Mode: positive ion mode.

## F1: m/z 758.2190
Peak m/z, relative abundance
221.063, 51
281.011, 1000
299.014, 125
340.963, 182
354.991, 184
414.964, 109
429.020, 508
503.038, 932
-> Reads as siloxane background ion. This scan alone may not settle the call. RT = 1355 s

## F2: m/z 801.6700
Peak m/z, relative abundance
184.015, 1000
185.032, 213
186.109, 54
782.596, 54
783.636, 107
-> Tentatively the lipid SM 41:2;O2 (C46H91N2O6P, [M+H]+). The selected precursor is its M+2 isotope peak. RT = 1361 s

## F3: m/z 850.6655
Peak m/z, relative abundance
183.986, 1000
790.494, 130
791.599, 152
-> Ion formula probably C50H93NO7P+. This scan alone may not settle the call. Some main peaks are unassigned, so the spectrum may be mixed. RT = 1371 s

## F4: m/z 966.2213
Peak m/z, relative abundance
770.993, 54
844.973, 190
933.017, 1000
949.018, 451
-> Reads as siloxane background ion. This scan alone may not settle the call. RT = 1387 s

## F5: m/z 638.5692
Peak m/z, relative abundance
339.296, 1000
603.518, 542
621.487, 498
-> Composition C39H76NO5+; not identified further. This scan alone may not settle the call. Some main peaks are unassigned, so the spectrum may be mixed. RT = 1388 s

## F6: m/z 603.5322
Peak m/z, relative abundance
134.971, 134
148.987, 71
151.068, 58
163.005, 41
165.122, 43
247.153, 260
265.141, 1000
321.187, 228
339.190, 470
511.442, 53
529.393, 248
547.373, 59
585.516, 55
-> Composition C39H71O4+; not identified further. This scan alone may not settle the call. RT = 1390 s

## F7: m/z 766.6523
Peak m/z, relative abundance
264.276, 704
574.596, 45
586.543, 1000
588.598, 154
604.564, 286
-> Composition C46H88NO7+; not identified further. This scan alone may not settle the call. RT = 1399 s

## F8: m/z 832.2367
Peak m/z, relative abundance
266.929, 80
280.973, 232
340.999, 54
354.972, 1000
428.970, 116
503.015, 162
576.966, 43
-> Reads as siloxane background ion. This scan alone may not settle the call. RT = 1403 s

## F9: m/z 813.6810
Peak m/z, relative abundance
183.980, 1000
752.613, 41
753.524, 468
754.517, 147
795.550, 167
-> Likely formula C47H93N2O6P ([M+H]+, ion C47H94N2O6P+). This scan alone may not settle the call. RT = 1408 s

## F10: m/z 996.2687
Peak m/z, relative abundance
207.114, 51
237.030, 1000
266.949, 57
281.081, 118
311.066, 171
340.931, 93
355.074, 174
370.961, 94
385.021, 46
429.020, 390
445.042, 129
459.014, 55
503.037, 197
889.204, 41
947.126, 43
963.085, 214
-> Reads as siloxane background ion. This scan alone may not settle the call. RT = 1414 s

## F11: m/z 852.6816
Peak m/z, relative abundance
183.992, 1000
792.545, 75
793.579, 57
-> Ion formula probably C50H95NO7P+. This scan alone may not settle the call. RT = 1422 s.
Peak formulas, by exact mass: 183.992 C7H5O4P+•

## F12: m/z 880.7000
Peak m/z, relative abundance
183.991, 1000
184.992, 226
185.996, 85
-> Tentatively the lipid PC 44:3 (C52H98NO8P, [M+H-H2O]+). The selected precursor is its M+2 isotope peak. RT = 1423 s

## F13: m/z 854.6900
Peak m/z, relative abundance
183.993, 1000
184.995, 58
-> Ion formula probably C50H95NO7P+. The selected precursor is its M+2 isotope peak. RT = 1426 s

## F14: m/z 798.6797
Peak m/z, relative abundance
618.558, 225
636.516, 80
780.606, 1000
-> Composition C47H92NO8+; not identified further. This scan alone may not settle the call. Some main peaks are unassigned, so the spectrum may be mixed. RT = 1430 s

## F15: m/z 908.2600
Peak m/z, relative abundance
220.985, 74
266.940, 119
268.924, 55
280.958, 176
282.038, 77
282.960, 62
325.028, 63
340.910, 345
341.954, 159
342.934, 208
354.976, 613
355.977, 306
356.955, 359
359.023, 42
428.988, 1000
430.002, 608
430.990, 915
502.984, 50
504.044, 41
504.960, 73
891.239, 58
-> Reads as siloxane background ion. This scan alone may not settle the call. RT = 1432 s

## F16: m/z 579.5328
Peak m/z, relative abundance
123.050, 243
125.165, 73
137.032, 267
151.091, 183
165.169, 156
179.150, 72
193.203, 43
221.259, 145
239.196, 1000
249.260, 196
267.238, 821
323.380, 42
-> Composition C37H71O4+; not identified further. This scan alone may not settle the call. RT = 1437 s

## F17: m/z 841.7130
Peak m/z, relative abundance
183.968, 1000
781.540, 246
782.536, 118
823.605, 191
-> Composition C49H98N2O6P+; not identified further. This scan alone may not settle the call. RT = 1437 s

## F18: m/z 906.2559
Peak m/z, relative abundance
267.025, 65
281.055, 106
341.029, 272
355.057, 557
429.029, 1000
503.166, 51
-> Reads as siloxane background ion. This scan alone may not settle the call. RT = 1439 s

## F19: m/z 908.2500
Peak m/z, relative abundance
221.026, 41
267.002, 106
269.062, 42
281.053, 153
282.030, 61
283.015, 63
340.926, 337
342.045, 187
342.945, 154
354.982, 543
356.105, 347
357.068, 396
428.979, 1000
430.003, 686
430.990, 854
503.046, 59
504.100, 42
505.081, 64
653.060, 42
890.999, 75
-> Reads as siloxane background ion. This scan alone may not settle the call. RT = 1441 s

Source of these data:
Sample origin: Homo sapiens
Mass spectrometer: LTQ Velos ETD
Sample metadata: clinical group: undiagnosed disease network participant (proband or relative); method: LC-MS/MS lipidomics, positive mode; material: blood plasma
Project: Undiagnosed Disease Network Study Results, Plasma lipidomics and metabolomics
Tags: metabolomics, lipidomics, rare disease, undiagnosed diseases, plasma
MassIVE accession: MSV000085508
